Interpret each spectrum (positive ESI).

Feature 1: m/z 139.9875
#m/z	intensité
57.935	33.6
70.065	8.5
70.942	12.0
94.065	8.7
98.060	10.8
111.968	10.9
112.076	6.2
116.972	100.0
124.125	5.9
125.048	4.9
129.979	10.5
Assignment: Likely inorganic or metal-containing ion. This scan alone may not settle the call. Elutes at 68 s.

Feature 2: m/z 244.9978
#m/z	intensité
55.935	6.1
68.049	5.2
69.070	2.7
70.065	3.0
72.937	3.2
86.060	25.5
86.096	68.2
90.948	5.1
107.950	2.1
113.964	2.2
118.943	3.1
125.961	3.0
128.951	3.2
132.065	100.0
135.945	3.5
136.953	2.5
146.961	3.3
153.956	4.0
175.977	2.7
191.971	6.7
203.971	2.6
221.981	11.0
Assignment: Likely inorganic or metal-containing ion. This scan alone may not settle the call. Elutes at 68 s.

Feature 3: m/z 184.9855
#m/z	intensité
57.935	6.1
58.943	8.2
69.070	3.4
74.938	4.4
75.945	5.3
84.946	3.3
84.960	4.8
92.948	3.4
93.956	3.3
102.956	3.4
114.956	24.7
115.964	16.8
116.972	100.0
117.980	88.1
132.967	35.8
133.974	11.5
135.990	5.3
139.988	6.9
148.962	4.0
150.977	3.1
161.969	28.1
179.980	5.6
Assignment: Likely inorganic or metal-containing ion. Elutes at 68 s.

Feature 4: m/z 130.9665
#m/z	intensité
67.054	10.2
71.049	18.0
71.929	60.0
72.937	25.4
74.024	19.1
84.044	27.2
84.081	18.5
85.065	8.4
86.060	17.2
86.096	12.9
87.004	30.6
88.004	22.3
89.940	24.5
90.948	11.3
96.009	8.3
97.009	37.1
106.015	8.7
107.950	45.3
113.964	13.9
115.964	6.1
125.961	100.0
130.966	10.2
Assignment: Probably not a sample metabolite as such: iron adduct ion, FeC2H5NO2+. Elutes at 68 s.

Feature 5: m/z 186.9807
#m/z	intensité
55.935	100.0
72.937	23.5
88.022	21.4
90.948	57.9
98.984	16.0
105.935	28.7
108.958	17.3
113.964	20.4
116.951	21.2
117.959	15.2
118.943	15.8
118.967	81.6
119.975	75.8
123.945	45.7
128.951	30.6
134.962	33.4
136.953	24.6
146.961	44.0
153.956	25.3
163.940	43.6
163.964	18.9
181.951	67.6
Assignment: Likely inorganic or metal-containing ion. Elutes at 69 s.

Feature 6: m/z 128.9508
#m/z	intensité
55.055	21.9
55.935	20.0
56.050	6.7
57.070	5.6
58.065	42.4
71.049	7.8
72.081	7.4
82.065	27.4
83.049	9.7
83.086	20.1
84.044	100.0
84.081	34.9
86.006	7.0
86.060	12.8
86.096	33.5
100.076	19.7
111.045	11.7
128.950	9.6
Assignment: No confident formula. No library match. Elutes at 69 s.

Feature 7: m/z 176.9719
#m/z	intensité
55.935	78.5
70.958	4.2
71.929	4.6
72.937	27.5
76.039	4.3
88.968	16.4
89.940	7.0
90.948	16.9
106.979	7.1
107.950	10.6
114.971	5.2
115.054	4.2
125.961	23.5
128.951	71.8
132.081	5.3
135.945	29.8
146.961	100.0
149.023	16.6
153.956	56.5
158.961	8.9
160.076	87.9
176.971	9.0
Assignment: Likely inorganic or metal-containing ion. Elutes at 69 s.

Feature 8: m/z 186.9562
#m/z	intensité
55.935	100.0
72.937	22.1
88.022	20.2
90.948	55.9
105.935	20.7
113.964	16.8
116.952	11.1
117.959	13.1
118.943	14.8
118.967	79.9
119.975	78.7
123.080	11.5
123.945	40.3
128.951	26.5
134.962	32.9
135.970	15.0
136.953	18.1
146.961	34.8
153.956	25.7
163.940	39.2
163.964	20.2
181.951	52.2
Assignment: Likely inorganic or metal-containing ion. Elutes at 69 s.

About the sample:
Species: Mus musculus
MS platform: Q Exactive
Sample: material: blood serum; extract: 70% methanol; genotype: Baat knockout
Study: BAAT knockout mouse metabolome
Accession: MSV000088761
